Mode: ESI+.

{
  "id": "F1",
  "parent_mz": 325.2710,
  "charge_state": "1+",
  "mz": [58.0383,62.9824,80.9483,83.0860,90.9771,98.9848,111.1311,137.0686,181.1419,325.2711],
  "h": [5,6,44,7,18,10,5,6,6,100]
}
The ion is C18H38NaO3+. Another ion of the same compound would help confirm this. RT 396 s.

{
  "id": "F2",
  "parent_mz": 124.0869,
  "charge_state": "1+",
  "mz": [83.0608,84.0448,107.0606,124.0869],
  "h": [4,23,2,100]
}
Tentative composition C6H10N3+. RT 397 s.

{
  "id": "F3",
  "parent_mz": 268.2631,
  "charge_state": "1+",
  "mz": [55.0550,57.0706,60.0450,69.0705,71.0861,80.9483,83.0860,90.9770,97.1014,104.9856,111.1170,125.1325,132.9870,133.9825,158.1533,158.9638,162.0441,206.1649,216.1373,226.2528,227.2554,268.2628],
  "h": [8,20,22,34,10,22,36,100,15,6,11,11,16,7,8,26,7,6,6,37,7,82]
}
Tentative composition C17H34NO+. Confidence 0.80. RT 399 s.
Ranked candidates for C17H33NO [M+H]+: N-[(E)-pentadec-2-enyl]acetamide, CCCCCCCCCCCCC=CCNC(C)=O 37%; none of these 63%
Peak assignments: 55.0550 C4H7+; 57.0706 C4H9+; 60.0450 C2H6NO+; 69.0705 C5H9+; 71.0861 C5H11+; 83.0860 C6H11+; 97.1014 C7H13+; 111.1170 C8H15+; 125.1325 C9H17+; 158.1533 C9H20NO+; 226.2528 C15H32N+; 268.2628 C17H34NO+ (precursor)

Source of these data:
Organism or sample type: Homo sapiens
Acquired on: Q Exactive
Material: blood plasma
Dataset: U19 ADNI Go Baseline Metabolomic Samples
Tags: plasma
